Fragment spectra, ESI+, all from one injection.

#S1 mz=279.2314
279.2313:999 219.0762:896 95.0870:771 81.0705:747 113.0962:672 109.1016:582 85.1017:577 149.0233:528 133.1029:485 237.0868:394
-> Ion formula C18H31O2+; adduct and structure open. Class: Fatty Acyls. This scan alone may not settle the call. It comes off at 5.7 min.
Assigned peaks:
- 81.0705 = C6H9+
- 85.1017 = C6H13+
- 95.0870 = C7H11+
- 109.1016 = C8H13+
- 113.0962 = C7H13O+
- 133.1029 = C10H13+
- 279.2313 = C18H31O2+ (precursor)

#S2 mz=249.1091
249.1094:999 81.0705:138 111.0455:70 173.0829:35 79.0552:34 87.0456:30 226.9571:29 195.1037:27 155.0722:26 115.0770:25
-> Ion formula probably C12H18NaO4+. This scan alone may not settle the call. It comes off at 5.4 min.
Ranked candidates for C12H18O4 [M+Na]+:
- 18% CCCCOC(=O)C1=CC(=O)CC(C)(C)O1
- 82% not listed
Assigned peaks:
- 79.0552 = C6H7+
- 81.0705 = C6H9+
- 87.0456 = C4H7O2+
- 111.0455 = C6H7O2+
- 115.0770 = C6H11O2+
- 155.0722 = C8H11O3+ (C4H7NaO lost)
- 173.0829 = C8H13O4+ (C4H5Na lost)
- 195.1037 = C11H15O3+ (CH3NaO lost)
- 249.1094 = C12H18NaO4+ (precursor)

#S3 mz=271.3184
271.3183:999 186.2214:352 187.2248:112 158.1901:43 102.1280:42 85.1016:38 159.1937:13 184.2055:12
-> Ion formula probably C18H40N+. The selected precursor is its M+1 isotope peak. It comes off at 5.5 min.

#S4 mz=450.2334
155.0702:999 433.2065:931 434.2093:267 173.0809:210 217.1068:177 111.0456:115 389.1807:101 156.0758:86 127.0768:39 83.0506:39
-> Likely 1,4,7,14,17,20-hexaoxacyclohexacosane-8,13,21,26-tetrone, O=C1CCCCC(=O)OCCOCCOC(=O)CCCCC(=O)OCCOCCO1 (C20H32O10, [M+NH4]+). Class: Carboxylic acids and derivatives. It comes off at 5.5 min.
Ranked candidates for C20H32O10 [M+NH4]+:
- 74% 1,4,7,14,17,20-hexaoxacyclohexacosane-8,13,21,26-tetrone, O=C1CCCCC(=O)OCCOCCOC(=O)CCCCC(=O)OCCOCCO1
- 26% not listed
Assigned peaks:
- 111.0456 = C6H7O2+
- 155.0702 = C8H11O3+
- 173.0809 = C8H13O4+
- 217.1068 = C10H17O5+
- 389.1807 = C18H29O9+ (C2H7NO lost)
- 433.2065 = C20H33O10+ (NH3 lost)

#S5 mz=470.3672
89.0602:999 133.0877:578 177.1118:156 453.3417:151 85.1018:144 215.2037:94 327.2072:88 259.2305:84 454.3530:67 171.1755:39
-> Tentatively CCCCCCCCCOCCOCCOCCOCCOCCOCCOCCO (C23H48O8, [M+NH4]+). Class: Organooxygen compounds. It comes off at 5.7 min.
Ranked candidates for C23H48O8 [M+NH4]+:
- 62% CCCCCCCCCOCCOCCOCCOCCOCCOCCOCCO
- 38% not listed
Assigned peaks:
- 85.1018 = C6H13+
- 89.0602 = C4H9O2+
- 133.0877 = C6H13O3+
- 177.1118 = C8H17O4+
- 453.3417 = C23H49O8+ (NH3 lost)

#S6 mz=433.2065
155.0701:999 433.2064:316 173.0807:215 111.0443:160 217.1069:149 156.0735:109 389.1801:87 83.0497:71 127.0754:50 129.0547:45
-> Tentatively 1,4,7,14,17,20-hexaoxacyclohexacosane-8,13,21,26-tetrone, O=C1CCCCC(=O)OCCOCCOC(=O)CCCCC(=O)OCCOCCO1 (C20H32O10, [M+H]+). Class: Carboxylic acids and derivatives. It comes off at 5.5 min.
Ranked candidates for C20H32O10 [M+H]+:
- 67% 1,4,7,14,17,20-hexaoxacyclohexacosane-8,13,21,26-tetrone, O=C1CCCCC(=O)OCCOCCOC(=O)CCCCC(=O)OCCOCCO1
- 33% not listed
Assigned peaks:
- 83.0497 = C5H7O+
- 111.0443 = C6H7O2+
- 127.0754 = C7H11O2+
- 129.0547 = C6H9O3+
- 155.0701 = C8H11O3+
- 173.0807 = C8H13O4+
- 217.1069 = C10H17O5+
- 389.1801 = C18H29O9+ (C2H4O lost)
- 433.2064 = C20H33O10+ (precursor)

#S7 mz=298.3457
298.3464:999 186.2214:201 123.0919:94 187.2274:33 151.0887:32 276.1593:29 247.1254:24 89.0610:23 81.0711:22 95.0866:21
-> Ion formula probably C20H44N+. This scan alone may not settle the call. It comes off at 5.7 min.

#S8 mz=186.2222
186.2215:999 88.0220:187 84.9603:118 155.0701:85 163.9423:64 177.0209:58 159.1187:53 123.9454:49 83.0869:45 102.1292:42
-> By mass alone: 102.1292 C6H16N+. It comes off at 5.5 min.

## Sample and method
Instrument: Q Exactive
Preparation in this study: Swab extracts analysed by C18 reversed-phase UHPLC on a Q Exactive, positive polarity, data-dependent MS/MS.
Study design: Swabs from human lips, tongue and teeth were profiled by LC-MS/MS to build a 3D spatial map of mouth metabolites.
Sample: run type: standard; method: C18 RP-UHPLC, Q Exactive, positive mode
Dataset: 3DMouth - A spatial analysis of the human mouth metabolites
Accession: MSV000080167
